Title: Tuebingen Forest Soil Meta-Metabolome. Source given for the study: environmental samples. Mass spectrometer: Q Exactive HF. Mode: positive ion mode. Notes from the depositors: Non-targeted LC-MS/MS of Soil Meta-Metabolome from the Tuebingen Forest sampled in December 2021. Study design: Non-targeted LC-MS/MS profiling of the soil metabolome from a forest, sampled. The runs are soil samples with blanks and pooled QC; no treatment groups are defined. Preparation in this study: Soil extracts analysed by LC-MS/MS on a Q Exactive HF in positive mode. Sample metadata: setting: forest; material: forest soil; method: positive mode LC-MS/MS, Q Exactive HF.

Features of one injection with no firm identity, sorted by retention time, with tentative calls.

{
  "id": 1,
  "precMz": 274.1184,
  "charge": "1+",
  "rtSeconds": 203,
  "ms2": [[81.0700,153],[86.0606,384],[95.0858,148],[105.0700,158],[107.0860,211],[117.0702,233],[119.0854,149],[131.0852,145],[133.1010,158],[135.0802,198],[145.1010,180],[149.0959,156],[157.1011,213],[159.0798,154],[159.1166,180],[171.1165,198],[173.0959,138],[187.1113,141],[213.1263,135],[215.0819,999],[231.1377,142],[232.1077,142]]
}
C14H16N3O3+; most likely C14H15N3O3 as [M+H]+. No structure assigned. Confidence 0.76.
Annotated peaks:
215.0819 C12H11N2O2+ (C2H5NO lost)
213.1263 C13H15N3+•
173.0959 C12H13O+
171.1165 C13H15+
159.1166 C12H15+
159.0798 C9H9N3+•
157.1011 C12H13+
149.0959 C10H13O+
145.1010 C11H13+
135.0802 C9H11O+
133.1010 C10H13+
131.0852 C10H11+
119.0854 C9H11+
117.0702 C9H9+
107.0860 C8H11+
105.0700 C8H9+
95.0858 C7H11+
86.0606 C4H8NO+
81.0700 C6H9+

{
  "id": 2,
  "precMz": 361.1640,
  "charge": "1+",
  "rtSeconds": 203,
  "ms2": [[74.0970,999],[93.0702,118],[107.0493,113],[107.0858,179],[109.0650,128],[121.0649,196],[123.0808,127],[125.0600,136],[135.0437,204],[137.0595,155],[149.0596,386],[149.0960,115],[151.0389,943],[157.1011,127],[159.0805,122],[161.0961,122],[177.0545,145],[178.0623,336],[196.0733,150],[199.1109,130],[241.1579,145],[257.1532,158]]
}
C20H25O6+; most likely C20H24O6 as [M+H]+. No structure assigned. Confidence 0.77.
Candidates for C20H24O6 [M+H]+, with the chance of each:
Triptolide, CC(C)C12OC1C1OC13C1(C)CCC4=C(COC4=O)C1CC1OC13C2O 17%
not listed 83%
Annotated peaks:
196.0733 C10H12O4+•
178.0623 C10H10O3+•
177.0545 C10H9O3+
161.0961 C11H13O+
159.0805 C11H11O+
157.1011 C12H13+
151.0389 C8H7O3+
149.0960 C10H13O+
149.0596 C9H9O2+
137.0595 C8H9O2+
135.0437 C8H7O2+
125.0600 C7H9O2+
123.0808 C8H11O+
121.0649 C8H9O+
109.0650 C7H9O+
107.0858 C8H11+
107.0493 C7H7O+
93.0702 C7H9+

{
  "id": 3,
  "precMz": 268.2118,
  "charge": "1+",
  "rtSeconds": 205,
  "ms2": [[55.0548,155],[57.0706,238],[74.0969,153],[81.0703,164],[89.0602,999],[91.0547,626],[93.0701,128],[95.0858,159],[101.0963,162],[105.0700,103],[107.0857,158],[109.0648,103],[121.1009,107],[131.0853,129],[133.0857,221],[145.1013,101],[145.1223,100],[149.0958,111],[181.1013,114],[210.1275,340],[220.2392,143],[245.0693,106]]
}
Low-mass fragments fit 74.0969 C4H12N+, 55.0548 C4H7+. No formula scored well. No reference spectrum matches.

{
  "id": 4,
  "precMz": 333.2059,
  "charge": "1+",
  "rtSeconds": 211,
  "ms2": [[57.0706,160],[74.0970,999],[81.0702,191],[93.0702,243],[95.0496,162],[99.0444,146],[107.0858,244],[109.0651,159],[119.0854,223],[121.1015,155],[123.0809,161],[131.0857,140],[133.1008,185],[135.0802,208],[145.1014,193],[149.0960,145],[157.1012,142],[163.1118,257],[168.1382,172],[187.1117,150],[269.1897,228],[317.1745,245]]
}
C20H29O4+; most likely C20H28O4 as [M+H]+. No structure assigned. Confidence 0.81.
Annotated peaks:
187.1117 C13H15O+
163.1118 C11H15O+
157.1012 C12H13+
149.0960 C10H13O+
145.1014 C11H13+
135.0802 C9H11O+
133.1008 C10H13+
131.0857 C10H11+
123.0809 C8H11O+
121.1015 C9H13+
119.0854 C9H11+
109.0651 C7H9O+
107.0858 C8H11+
99.0444 C5H7O2+
95.0496 C6H7O+
93.0702 C7H9+
81.0702 C6H9+
57.0706 C4H9+

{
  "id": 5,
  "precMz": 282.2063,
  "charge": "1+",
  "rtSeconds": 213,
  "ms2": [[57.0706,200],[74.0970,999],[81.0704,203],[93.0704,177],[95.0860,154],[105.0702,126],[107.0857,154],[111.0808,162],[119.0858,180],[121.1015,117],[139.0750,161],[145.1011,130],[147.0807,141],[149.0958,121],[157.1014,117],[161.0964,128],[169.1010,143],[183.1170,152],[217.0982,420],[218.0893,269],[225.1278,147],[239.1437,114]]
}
Ion formula C16H28NO3+; adduct and structure open. This scan alone may not settle the call. Confidence 0.97.
Annotated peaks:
183.1170 C14H15+ (C2H13NO3 lost)
169.1010 C13H13+
149.0958 C10H13O+
147.0807 C10H11O+
145.1011 C11H13+
139.0750 C8H11O2+
121.1015 C9H13+
119.0858 C9H11+
111.0808 C7H11O+
107.0857 C8H11+
105.0702 C8H9+
95.0860 C7H11+
93.0704 C7H9+
81.0704 C6H9+
57.0706 C4H9+

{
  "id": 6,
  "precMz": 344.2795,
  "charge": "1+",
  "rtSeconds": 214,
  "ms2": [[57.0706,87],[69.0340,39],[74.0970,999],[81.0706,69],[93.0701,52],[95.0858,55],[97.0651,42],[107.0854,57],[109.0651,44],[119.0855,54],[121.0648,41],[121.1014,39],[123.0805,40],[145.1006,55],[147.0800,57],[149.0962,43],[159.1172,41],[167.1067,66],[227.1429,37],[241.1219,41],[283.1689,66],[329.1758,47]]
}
Ion formula probably C19H38NO4+. Confidence 0.63.
Annotated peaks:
167.1067 C10H15O2+
159.1172 C12H15+
149.0962 C10H13O+
147.0800 C10H11O+
145.1006 C11H13+
121.0648 C8H9O+
119.0855 C9H11+
109.0651 C7H9O+
107.0854 C8H11+
97.0651 C6H9O+
95.0858 C7H11+
93.0701 C7H9+
81.0706 C6H9+
74.0970 C4H12N+
57.0706 C4H9+

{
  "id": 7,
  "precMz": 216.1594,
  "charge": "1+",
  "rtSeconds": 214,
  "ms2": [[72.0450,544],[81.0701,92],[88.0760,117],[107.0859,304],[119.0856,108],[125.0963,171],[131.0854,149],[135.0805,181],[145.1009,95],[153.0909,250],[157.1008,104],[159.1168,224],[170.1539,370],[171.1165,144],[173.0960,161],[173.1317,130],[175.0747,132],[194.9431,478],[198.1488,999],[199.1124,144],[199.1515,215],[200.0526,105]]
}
C11H22NO3+; most likely C11H21NO3 as [M+H]+. No structure assigned. Likely class: Fatty Acyls. Confidence 0.85.
Candidates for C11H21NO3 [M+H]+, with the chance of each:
CN(C)C(=O)CCCCCCCC(=O)O (in silico) 16%
not listed 84%
Annotated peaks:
198.1488 C11H20NO2+ (H2O lost)
170.1539 C10H20NO+ (CH2O2 lost)
153.0909 C9H13O2+ (C2H9NO lost)
145.1009 C11H13+ (H9NO3 lost)
135.0805 C9H11O+ (C2H11NO2 lost)
131.0854 C10H11+ (CH11NO3 lost)
125.0963 C8H13O+ (C3H9NO2 lost)
119.0856 C9H11+ (C2H11NO3 lost)
107.0859 C8H11+
88.0760 C4H10NO+
81.0701 C6H9+
72.0450 C3H6NO+

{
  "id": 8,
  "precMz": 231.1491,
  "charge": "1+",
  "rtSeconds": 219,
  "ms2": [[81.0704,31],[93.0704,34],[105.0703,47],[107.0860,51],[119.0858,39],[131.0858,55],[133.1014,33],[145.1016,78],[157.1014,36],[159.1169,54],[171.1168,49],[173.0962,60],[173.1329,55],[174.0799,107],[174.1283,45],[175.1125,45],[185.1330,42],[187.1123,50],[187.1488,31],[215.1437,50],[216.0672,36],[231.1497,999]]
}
Low-mass fragments fit 174.1283 C12H16N+, 173.1329 C13H17+, 173.0962 C12H13O+, 171.1168 C13H15+, 159.1169 C12H15+, 157.1014 C12H13+, 145.1016 C11H13+, 133.1014 C10H13+, 131.0858 C10H11+, 119.0858 C9H11+, 107.0860 C8H11+, 105.0703 C8H9+, 93.0704 C7H9+, 81.0704 C6H9+. No formula scored well. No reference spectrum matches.

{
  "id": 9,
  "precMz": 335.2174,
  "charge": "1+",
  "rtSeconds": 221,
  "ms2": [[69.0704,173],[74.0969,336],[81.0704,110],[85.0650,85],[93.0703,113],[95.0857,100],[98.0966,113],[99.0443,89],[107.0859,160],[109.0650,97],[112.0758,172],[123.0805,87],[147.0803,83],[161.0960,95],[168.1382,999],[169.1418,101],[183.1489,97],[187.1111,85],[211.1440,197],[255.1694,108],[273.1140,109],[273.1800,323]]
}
Low-mass fragments fit 123.0805 C8H11O+, 112.0758 C6H10NO+, 109.0650 C7H9O+, 107.0859 C8H11+, 99.0443 C5H7O2+, 98.0966 C6H12N+, 95.0857 C7H11+, 93.0703 C7H9+, 85.0650 C5H9O+, 81.0704 C6H9+, 74.0969 C4H12N+, 69.0704 C5H9+. No formula scored well. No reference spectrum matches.

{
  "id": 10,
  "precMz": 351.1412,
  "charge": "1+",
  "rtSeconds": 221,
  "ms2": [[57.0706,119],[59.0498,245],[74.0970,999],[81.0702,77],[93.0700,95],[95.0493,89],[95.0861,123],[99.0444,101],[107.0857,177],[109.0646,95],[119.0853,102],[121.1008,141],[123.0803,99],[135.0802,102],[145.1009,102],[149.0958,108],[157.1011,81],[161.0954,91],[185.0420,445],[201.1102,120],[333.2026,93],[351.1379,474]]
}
C16H24NaO7+; most likely C16H24O7 as [M+Na]+. No structure assigned. Confidence 0.98.
Annotated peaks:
201.1102 C8H18NaO4+
185.0420 C6H10NaO5+
157.1011 C12H13+
149.0958 C10H13O+
145.1009 C11H13+
135.0802 C9H11O+
123.0803 C8H11O+
121.1008 C9H13+
119.0853 C9H11+
109.0646 C7H9O+
107.0857 C8H11+
99.0444 C5H7O2+
95.0861 C7H11+
95.0493 C6H7O+
93.0700 C7H9+
81.0702 C6H9+
59.0498 C3H7O+
57.0706 C4H9+

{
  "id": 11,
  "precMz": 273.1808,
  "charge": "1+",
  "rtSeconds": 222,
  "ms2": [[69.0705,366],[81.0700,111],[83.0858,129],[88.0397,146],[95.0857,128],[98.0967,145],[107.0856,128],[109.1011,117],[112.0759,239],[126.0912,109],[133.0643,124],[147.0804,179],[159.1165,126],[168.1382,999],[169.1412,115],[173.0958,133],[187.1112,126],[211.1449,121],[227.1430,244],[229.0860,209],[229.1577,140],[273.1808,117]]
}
Ion formula probably C13H25N2O4+. This spectrum alone may not be enough to confirm it. Confidence 0.82.
Candidates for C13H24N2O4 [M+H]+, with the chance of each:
COC(=O)CCCCCNC(=O)CCCCC(N)=O (in silico) 13%
not listed 87%
Annotated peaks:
273.1808 C13H25N2O4+ precursor
211.1449 C11H19N2O2+ (C2H6O2 lost)
173.0958 C12H13O+
168.1382 C10H18NO+
159.1165 C12H15+
147.0804 C10H11O+
133.0643 C9H9O+
126.0912 C7H12NO+
112.0759 C6H10NO+
109.1011 C8H13+
107.0856 C8H11+
98.0967 C6H12N+
95.0857 C7H11+
88.0397 C3H6NO2+
83.0858 C6H11+
81.0700 C6H9+
69.0705 C5H9+

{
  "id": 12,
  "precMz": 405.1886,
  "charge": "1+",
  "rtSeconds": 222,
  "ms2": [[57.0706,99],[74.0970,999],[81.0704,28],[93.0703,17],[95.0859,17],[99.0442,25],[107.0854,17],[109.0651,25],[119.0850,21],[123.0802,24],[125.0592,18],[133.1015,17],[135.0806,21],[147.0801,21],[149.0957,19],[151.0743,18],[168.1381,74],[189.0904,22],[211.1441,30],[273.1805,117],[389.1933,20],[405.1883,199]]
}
Ion formula probably C20H30NaO7+. This ion alone may not settle the call. Some main peaks are unassigned, so the spectrum may be mixed.

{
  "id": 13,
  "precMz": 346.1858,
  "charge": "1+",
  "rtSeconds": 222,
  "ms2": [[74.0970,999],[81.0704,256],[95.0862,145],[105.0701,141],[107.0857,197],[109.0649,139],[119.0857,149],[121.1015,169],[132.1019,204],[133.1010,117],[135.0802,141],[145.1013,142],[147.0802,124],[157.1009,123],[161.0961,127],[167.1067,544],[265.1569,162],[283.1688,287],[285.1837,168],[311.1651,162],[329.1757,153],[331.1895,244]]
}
Ion formula probably C16H28NO7+. Confidence 0.60.
Annotated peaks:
167.1067 C10H15O2+
161.0961 C11H13O+
157.1009 C12H13+
147.0802 C10H11O+
145.1013 C11H13+
135.0802 C9H11O+
133.1010 C10H13+
132.1019 C6H14NO2+
121.1015 C9H13+
119.0857 C9H11+
109.0649 C7H9O+
107.0857 C8H11+
105.0701 C8H9+
95.0862 C7H11+
81.0704 C6H9+
74.0970 C4H12N+

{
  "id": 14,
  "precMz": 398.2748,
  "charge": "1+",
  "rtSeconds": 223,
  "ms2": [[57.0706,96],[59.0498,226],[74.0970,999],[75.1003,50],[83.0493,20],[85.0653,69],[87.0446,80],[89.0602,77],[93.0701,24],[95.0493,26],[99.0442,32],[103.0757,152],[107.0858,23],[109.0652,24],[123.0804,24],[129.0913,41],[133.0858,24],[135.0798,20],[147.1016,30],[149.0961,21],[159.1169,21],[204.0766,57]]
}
Low-mass fragments fit 103.0757 C5H11O2+, 89.0602 C4H9O2+, 87.0446 C4H7O2+, 85.0653 C5H9O+, 74.0970 C4H12N+. Tentative formulas, best first: C18H40NO8+, score 0.33. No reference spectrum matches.

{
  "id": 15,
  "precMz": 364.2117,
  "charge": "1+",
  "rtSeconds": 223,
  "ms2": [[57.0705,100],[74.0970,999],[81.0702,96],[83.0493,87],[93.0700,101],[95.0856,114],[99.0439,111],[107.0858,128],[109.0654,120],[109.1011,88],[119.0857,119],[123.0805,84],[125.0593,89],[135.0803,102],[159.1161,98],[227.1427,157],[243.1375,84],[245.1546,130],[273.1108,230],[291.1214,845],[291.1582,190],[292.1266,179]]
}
Ion formula probably C20H30NO5+. Confidence 0.84.
Annotated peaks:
245.1546 C16H21O2+
227.1427 C16H19O+
135.0803 C9H11O+
125.0593 C7H9O2+
123.0805 C8H11O+
119.0857 C9H11+
109.1011 C8H13+
109.0654 C7H9O+
107.0858 C8H11+
99.0439 C5H7O2+
95.0856 C7H11+
93.0700 C7H9+
83.0493 C5H7O+
81.0702 C6H9+
57.0705 C4H9+

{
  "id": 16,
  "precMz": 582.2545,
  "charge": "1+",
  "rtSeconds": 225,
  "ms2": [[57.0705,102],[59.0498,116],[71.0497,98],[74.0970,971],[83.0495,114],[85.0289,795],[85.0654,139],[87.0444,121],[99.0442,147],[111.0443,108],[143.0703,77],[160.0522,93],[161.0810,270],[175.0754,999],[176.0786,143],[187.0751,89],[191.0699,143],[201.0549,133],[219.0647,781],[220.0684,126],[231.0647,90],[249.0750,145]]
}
Ion formula probably C28H40NO12+. Confidence 0.51.
Annotated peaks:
201.0549 C12H9O3+
191.0699 C11H11O3+
187.0751 C12H11O2+
175.0754 C11H11O2+
161.0810 C7H13O4+
143.0703 C7H11O3+
111.0443 C6H7O2+
99.0442 C5H7O2+
87.0444 C4H7O2+
85.0654 C5H9O+
85.0289 C4H5O2+
83.0495 C5H7O+
71.0497 C4H7O+
59.0498 C3H7O+
57.0705 C4H9+

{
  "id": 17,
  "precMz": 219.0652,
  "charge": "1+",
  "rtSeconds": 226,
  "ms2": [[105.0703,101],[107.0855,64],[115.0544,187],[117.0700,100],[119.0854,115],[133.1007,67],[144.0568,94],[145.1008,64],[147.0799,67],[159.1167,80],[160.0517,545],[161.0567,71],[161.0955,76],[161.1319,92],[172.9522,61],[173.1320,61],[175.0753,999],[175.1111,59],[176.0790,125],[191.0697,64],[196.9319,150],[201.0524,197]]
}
C12H11O4+; most likely C12H10O4 as [M+H]+. No structure assigned. Confidence 0.84.
Candidates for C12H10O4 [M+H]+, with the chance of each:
4-hydroxy-7-methoxynaphthalene-2-carboxylic acid, COc1ccc2c(O)cc(C(=O)O)cc2c1 14%
4-hydroxy-8-methoxynaphthalene-2-carboxylic acid, COc1cccc2c(O)cc(C(=O)O)cc12 8%
3-hydroxy-7-methoxynaphthalene-1-carboxylic acid, COc1ccc2cc(O)cc(C(=O)O)c2c1 7%
COc1cc(C(=O)O)cc2cccc(O)c12 3%
not listed 68%
Annotated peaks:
175.0753 C11H11O2+ (CO2 lost)
160.0517 C10H8O2+•
147.0799 C10H11O+ (C2O3 lost)
119.0854 C9H11+ (C3O4 lost)
117.0700 C9H9+
115.0544 C9H7+
105.0703 C8H9+

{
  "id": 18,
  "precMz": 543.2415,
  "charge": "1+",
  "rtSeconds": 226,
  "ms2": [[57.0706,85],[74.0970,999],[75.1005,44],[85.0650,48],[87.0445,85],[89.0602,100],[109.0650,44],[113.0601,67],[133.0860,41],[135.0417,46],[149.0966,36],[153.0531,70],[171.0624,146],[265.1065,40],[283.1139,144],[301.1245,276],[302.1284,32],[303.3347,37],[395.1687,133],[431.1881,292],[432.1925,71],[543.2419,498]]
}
Low-mass fragments fit 113.0601 C6H9O2+, 89.0602 C4H9O2+, 87.0445 C4H7O2+, 74.0970 C4H12N+. No formula scored well. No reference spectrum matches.

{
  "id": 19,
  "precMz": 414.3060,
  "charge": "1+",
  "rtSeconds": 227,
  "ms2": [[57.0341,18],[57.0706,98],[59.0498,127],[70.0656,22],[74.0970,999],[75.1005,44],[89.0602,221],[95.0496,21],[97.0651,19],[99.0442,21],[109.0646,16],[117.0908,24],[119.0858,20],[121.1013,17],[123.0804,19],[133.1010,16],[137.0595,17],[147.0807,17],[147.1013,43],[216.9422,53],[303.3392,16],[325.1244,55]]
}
Ion formula probably C19H44NO8+. Confidence 0.85.
Annotated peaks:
147.1013 C7H15O3+
89.0602 C4H9O2+
59.0498 C3H7O+
57.0706 C4H9+

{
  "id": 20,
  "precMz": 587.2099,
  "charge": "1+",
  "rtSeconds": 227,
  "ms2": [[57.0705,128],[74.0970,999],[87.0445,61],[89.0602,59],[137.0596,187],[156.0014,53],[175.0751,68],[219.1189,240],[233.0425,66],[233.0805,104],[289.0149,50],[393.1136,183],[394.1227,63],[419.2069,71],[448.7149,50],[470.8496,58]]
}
Low-mass fragments fit 89.0602 C4H9O2+, 87.0445 C4H7O2+, 74.0970 C4H12N+. No formula scored well. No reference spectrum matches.

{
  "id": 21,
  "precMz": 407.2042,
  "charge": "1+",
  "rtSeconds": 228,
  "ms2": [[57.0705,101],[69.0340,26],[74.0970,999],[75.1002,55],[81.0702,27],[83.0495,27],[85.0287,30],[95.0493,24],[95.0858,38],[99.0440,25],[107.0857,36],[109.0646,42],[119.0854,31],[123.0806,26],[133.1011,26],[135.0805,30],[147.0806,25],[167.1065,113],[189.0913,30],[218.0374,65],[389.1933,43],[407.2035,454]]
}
C20H32NaO7+; most likely C20H32O7 as [M+Na]+. No structure assigned. Some main peaks are unassigned, so the spectrum may be mixed.

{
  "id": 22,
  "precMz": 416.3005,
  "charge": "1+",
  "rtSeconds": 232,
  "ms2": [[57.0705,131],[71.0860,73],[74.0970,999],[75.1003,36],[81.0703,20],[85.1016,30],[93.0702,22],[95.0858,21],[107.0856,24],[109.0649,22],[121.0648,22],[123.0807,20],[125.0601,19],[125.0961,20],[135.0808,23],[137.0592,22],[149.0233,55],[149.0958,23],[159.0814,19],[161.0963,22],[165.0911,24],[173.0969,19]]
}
Ion formula probably C22H42NO6+. Confidence 0.65.
Annotated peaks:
149.0233 C8H5O3+
71.0860 C5H11+
57.0705 C4H9+
